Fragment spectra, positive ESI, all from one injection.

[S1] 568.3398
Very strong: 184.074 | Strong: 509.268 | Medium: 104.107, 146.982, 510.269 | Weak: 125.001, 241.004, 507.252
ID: Likely the lipid LPC 22:6 (C30H50NO7P, [M+H]+). (p = 0.80). It comes off at 403 s.
Annotated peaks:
509.268 C27H42O7P+ loss of C3H9N
104.107 C5H14NO+

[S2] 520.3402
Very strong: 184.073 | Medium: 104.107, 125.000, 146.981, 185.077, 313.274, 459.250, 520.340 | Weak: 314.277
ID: A weak lead: LPC 18:2, C26H50NO7P, [M+H]+. (p = 0.54). It comes off at 388 s.
Annotated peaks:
520.340 C26H51NO7P+ precursor
313.274 C19H37O3+
184.073 C5H15NO4P+
125.000 C2H6O4P+
104.107 C5H14NO+

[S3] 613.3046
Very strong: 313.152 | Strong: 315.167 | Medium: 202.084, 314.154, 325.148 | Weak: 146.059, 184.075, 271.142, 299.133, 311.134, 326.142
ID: Ion formula probably C35H41N4O6+. This scan alone may not settle the call. (p = 0.74). It comes off at 400 s.
Annotated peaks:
184.075 C12H10NO+

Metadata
Sample origin: Homo sapiens
Acquired on: maXis
Study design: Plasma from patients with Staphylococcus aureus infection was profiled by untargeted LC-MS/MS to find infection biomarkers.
This injection: material: plasma
Data set: S aureus infection biomarkers
